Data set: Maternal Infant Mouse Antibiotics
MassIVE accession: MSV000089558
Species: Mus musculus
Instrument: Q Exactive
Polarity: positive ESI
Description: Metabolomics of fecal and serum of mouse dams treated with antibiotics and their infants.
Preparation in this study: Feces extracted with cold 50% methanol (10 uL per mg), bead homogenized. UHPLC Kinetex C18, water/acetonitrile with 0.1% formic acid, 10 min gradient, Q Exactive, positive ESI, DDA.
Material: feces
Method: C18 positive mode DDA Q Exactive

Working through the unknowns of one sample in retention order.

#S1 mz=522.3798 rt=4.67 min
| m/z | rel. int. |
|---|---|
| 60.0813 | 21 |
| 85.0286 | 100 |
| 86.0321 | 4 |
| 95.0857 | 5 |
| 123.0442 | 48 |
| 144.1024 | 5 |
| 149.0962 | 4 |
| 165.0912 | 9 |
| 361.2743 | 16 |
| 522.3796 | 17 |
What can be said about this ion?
C30H52NO6+; most likely C30H51NO6 as [M+H]+. No structure assigned. Likely class: Fatty Acyls. (p = 0.83).
Ranked candidates for C30H51NO6 [M+H]+: C[N+](C)(C)CC(CC(=O)[O-])OC(=O)CCCCCCCCCCCCCCCCc1cc(O)cc(O)c1 (in silico) (13%) | CC(CCCCCCCCCCCCCCc1cc(O)cc(O)c1)C(=O)OC(CC(=O)[O-])C[N+](C)(C)C (in silico) (4%) | something else (83%)

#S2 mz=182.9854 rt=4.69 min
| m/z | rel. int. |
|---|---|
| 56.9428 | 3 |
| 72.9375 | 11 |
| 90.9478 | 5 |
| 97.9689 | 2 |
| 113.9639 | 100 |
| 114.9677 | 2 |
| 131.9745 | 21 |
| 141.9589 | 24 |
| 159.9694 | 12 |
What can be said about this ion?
Reads as inorganic or metal-containing ion. (p = 0.80)

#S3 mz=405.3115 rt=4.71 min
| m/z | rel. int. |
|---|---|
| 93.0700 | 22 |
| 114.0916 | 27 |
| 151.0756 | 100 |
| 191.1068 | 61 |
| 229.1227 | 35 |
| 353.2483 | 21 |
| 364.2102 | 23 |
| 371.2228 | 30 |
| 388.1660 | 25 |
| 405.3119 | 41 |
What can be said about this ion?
Tentative composition C24H41N2O3+. Another ion of the same compound would help confirm this. (p = 0.74)
